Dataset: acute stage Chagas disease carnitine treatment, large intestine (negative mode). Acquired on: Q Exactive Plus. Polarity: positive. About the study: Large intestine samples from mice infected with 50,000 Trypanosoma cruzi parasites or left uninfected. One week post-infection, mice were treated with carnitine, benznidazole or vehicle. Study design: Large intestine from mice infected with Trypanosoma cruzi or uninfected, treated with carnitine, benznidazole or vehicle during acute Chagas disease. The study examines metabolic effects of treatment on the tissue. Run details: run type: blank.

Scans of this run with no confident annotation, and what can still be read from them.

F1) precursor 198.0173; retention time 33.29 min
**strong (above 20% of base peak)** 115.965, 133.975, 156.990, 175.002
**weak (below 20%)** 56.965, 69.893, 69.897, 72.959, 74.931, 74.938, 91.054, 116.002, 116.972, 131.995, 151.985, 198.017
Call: Reads as inorganic or metal-containing ion. (p = 0.80)

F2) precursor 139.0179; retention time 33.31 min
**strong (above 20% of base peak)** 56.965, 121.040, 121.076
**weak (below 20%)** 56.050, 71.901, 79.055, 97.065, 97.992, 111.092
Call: Unassigned.

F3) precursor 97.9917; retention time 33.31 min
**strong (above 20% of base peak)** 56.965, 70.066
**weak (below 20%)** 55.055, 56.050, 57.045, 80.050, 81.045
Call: Not annotated.

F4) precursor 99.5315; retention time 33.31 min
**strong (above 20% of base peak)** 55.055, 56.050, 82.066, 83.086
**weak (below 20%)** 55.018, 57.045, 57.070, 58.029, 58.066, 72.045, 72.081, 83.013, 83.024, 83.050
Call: No confident match or formula.

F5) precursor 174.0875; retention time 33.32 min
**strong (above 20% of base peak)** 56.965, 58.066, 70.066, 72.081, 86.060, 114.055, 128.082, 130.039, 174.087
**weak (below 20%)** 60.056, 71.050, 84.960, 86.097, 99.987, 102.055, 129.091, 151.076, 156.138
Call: Tentative composition C6H12N3O3+. The call may need more than this one scan. (p = 0.74).
Chance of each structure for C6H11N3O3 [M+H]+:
  0.16 2-oxoarginine, N=C(N)NCCCC(=O)C(=O)O
  0.04 5-(hydrazinylmethylideneamino)-2-oxopentanoic acid, NN=CNCCCC(=O)C(=O)O
  0.80 something else

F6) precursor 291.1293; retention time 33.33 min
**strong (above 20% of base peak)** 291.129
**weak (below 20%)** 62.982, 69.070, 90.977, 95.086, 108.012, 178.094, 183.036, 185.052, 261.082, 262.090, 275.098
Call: Tentatively Ethyltriphenylphosphonium, CC[P+](c1ccccc1)(c1ccccc1)c1ccccc1 or a related isomer (C20H20P, [M]+). (p = 0.58).
Chance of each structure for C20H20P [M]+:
  0.45 Ethyltriphenylphosphonium, CC[P+](c1ccccc1)(c1ccccc1)c1ccccc1
  0.55 something else

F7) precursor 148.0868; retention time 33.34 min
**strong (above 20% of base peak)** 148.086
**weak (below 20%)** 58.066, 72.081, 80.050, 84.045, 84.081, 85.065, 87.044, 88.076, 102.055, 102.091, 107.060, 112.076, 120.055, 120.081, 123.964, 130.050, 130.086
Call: Peaks explained: 120.055 C6H6N3+, 107.060 C6H7N2+, 80.050 C5H6N+. Tentative composition C8H10N3+.

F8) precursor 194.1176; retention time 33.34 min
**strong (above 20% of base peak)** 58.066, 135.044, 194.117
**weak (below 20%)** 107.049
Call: Main product ions: 135.044 C8H7O2+, 107.049 C7H7O+, 58.066 C3H8N+. [M]+ of C11H16NO2; best candidate, uncertain: (4-carboxyphenyl)methyl-trimethylazanium, C[N+](C)(C)Cc1ccc(C(=O)O)cc1. (p = 0.58).
Chance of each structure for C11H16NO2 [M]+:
  0.58 (4-carboxyphenyl)methyl-trimethylazanium, C[N+](C)(C)Cc1ccc(C(=O)O)cc1
  0.06 (3-carboxyphenyl)methyl-trimethylazanium, C[N+](C)(C)Cc1cccc(C(=O)O)c1
  0.36 something else

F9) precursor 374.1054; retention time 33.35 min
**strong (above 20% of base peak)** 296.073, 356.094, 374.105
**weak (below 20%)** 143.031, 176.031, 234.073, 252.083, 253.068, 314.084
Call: Fragments: 314.084 C11H17NNaO8+, 296.073 C11H15NNaO7+. Likely formula C13H21NO10 ([M+Na]+, ion C13H21NNaO10+).

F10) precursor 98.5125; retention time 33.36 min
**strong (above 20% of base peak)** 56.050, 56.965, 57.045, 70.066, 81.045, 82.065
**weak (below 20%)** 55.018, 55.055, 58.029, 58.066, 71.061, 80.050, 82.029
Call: Unassigned.

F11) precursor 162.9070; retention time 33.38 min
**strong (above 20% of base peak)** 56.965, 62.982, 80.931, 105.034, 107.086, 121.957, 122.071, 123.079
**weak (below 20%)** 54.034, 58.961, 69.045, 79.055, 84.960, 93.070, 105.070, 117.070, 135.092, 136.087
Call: Unknown.

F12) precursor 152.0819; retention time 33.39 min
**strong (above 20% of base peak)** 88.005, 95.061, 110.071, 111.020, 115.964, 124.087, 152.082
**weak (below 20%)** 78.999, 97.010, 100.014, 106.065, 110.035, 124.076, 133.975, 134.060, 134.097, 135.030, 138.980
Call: Fragment formulas: 124.087 C6H10N3+, 110.071 C5H8N3+, 110.035 C4H4N3O+, 95.061 C5H7N2+. Tentative composition C7H10N3O+.

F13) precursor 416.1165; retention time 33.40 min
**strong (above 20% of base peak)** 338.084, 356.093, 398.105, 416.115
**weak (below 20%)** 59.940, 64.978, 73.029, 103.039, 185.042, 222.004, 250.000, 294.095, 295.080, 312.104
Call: Peaks explained: 338.084 C13H17NNaO8+, 294.095 C12H17NNaO6+. Likely formula C15H23NO11 ([M+Na]+, ion C15H23NNaO11+).

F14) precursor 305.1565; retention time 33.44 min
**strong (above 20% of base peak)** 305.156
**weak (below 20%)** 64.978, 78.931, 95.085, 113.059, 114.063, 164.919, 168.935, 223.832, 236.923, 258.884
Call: Fragments with one fitting formula: 113.059 C6H9O2+, 95.085 C7H11+.

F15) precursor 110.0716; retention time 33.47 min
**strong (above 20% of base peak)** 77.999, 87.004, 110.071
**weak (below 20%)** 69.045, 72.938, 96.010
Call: Likely formula C5H7N3 ([M+H]+, ion C5H8N3+). Some main peaks are unassigned, so the spectrum may be mixed.

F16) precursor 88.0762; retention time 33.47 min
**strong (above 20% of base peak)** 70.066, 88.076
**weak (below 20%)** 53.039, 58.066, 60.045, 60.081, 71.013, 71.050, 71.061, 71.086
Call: Assigned ions: 70.066 C4H8N+, 58.066 C3H8N+. Likely formula C4H9NO ([M+H]+, ion C4H10NO+). (p = 0.82).
Chance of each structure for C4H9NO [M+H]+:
  0.07 2-methylazetidin-2-ol, CC1(O)CCN1
  0.05 3-aminobut-3-en-2-ol, C=C(N)C(C)O
  0.03 1-imino-2-methylpropan-2-ol, CC(C)(O)C=N
  0.85 something else

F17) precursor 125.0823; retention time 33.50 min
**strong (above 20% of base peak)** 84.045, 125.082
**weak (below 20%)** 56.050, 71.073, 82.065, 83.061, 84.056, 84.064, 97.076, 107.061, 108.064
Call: Fragments with one fitting formula: 97.076 C5H9N2+, 84.056 C3H6N3+, 84.045 C4H6NO+, 83.061 C4H7N2+. Possible markers: 84.045 (glutamate or glutamine fragment).

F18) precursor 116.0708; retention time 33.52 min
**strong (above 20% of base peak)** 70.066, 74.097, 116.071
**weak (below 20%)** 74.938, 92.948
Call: [M+H]+ of C5H9NO2, probably Proline, O=C(O)C1CCCN1. (p = 0.81).
Chance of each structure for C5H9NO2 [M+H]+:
  0.81 Proline, O=C(O)C1CCCN1
  0.03 2-(prop-1-enylamino)acetic acid, CC=CNCC(=O)O
  0.16 something else

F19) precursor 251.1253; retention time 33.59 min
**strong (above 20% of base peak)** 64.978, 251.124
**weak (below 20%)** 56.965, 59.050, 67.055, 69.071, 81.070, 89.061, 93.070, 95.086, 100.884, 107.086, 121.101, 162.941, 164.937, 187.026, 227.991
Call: Tentative composition C12H20NaO4+. The call may need more than this one scan. (p = 0.56)

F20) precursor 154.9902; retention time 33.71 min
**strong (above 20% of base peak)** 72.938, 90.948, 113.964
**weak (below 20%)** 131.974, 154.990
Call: Reads as inorganic or metal-containing ion. (p = 0.80)

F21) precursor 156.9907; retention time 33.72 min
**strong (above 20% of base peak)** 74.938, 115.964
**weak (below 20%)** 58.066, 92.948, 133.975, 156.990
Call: Reads as inorganic or metal-containing ion. (p = 0.80)

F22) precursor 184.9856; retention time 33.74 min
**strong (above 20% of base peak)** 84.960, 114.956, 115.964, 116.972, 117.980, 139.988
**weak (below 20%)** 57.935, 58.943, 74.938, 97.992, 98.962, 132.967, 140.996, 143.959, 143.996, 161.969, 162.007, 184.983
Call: Reads as inorganic or metal-containing ion. (p = 0.80)

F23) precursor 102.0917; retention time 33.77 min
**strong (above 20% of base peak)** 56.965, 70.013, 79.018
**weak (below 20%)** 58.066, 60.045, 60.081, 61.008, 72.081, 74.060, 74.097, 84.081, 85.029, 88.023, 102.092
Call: Fragments with one fitting formula: 84.081 C5H10N+, 74.097 C4H12N+.

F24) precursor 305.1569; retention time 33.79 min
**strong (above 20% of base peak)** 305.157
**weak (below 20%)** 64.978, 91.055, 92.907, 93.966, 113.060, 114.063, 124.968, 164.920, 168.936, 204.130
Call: Fragments with one fitting formula: 113.060 C6H9O2+, 91.055 C7H7+. Possible markers: 91.055 (benzyl or tropylium).

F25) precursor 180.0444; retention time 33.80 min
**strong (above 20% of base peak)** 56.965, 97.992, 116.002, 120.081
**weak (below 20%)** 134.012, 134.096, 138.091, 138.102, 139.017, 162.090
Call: Probably not a sample metabolite as such: calcium adduct ion, CaC6H10N3O+. (p = 0.77)
